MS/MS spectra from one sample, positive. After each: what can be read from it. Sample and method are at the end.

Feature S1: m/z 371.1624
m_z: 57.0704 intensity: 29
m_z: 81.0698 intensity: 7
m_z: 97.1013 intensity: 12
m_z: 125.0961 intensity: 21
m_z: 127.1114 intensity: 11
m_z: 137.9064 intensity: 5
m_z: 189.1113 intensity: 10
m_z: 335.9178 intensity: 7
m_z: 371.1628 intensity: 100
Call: By mass alone: 125.0961 C8H13O+, 97.1013 C7H13+, 81.0698 C6H9+, 57.0704 C4H9+. Candidate ion formulas, none certain: C25H23O3+, score 0.11. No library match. Retention 391 s.

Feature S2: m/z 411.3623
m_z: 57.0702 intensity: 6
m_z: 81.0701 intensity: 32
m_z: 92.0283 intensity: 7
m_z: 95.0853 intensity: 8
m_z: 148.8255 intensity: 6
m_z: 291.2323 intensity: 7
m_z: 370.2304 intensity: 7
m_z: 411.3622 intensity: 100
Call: Ion formula probably C29H47O+. Confidence 0.74. Retention 463 s.
Possible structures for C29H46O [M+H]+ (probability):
CCC(C=CC(C)C1CCC2C3CC(=O)C4=CCCCC4(C)C3CCC12C)C(C)C (0.20)
Stigmasta-3,5-dien-7-one, CCC(CCC(C)C1CCC2C3C(=O)C=C4C=CCCC4(C)C3CCC12C)C(C)C (0.12)
C=C1C(=O)CC2CCC3(C)C4CCC5(C)C(C(C)CCCC(C)C)CCC5C4CC123 (0.05)
stigmast-1,4-dien-3-one, CCC(CCC(C)C1CCC2C3CCC4=CC(=O)C=CC4(C)C3CCC12C)C(C)C (0.04)
not listed (0.59)
Peaks:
57.0702: C4H9+
81.0701: C6H9+
95.0853: C7H11+
411.3622: precursor

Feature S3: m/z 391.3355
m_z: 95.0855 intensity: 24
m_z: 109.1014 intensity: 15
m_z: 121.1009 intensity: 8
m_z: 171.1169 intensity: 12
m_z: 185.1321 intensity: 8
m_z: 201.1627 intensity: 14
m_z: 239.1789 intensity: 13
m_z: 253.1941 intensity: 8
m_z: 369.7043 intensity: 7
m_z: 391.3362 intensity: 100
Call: Ion formula probably C29H43+. Confidence 0.79. Retention 520 s.
Peaks:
95.0855: C7H11+
109.1014: C8H13+
121.1009: C9H13+
171.1169: C13H15+
185.1321: C14H17+
239.1789: C18H23+ (C11H20 lost)
253.1941: C19H25+ (C10H18 lost)
391.3362: precursor

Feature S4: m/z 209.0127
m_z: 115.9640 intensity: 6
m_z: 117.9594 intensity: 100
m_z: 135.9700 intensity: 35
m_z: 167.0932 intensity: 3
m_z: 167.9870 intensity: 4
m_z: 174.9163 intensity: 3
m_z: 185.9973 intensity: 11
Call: Reads as inorganic or metal-containing ion. Confidence 0.80. Retention 533 s.

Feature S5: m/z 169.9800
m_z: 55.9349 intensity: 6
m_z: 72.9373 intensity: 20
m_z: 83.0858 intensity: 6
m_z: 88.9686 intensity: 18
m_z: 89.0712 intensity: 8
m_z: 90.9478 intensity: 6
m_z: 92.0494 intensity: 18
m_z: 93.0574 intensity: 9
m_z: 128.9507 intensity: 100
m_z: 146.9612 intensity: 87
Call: Reads as inorganic or metal-containing ion. Confidence 0.80. Retention 549 s.

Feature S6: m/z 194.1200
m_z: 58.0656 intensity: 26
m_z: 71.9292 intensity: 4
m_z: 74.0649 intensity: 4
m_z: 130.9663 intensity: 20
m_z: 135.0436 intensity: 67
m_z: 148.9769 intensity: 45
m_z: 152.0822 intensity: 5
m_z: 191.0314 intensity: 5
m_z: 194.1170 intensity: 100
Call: Ion C11H16NO2+, likely [M+H]+ of C11H15NO2; structure open. Confidence 0.84. Retention 552 s.
Possible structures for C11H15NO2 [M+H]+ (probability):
Butyl 4-aminobenzoate, CCCCOC(=O)c1ccc(N)cc1 (0.07)
CNC(C)Cc1cccc(C(=O)O)c1 (in silico) (0.03)
1,3-Benzodioxolylbutanamine, CCC(N)Cc1ccc2c(c1)OCO2 (0.03)
not listed (0.87)
Peaks:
58.0656: C3H8N+ (C8H8O2 lost)
135.0436: C8H7O2+ (C3H9N lost)
194.1170: precursor

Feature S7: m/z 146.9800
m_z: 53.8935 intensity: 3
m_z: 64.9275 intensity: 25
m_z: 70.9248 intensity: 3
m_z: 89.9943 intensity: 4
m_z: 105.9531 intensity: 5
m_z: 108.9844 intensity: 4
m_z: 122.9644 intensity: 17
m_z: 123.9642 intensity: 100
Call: Reads as inorganic or metal-containing ion. Confidence 0.80. Retention 581 s.

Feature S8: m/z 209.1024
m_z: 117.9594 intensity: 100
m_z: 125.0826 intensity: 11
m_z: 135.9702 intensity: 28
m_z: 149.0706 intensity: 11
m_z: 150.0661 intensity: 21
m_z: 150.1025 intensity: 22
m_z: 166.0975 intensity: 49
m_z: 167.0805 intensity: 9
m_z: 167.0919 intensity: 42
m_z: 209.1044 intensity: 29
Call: Composition C9H13N4O2+; not identified further. Confidence 0.99. Retention 704 s.
Possible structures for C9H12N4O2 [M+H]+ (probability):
N-(2-acetamido-6-methylpyrimidin-4-yl)acetamide, CC(=O)Nc1cc(C)nc(NC(C)=O)n1 (0.10)
not listed (0.90)
Peaks:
125.0826: C5H9N4+ (C4H4O2 lost)
149.0706: C8H9N2O+ (CH4N2O lost)
150.0661: C7H8N3O+ (C2H5NO lost)
150.1025: C8H12N3+ (CHNO2 lost)
166.0975: C8H12N3O+ (HNCO lost)
167.0805: C8H11N2O2+ (CH2N2 lost)
167.0919: C7H11N4O+ (C2H2O lost)
209.1044: precursor

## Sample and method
Species: Homo sapiens
MS platform: Q Exactive
Run details: material: stool; treatment: sleep restriction/sleep loss; extract: ethanol-water (9:1); method: C18 reverse phase, positive mode, Q Exactive; time: visit 2
Dataset: ONR Primary - Stool
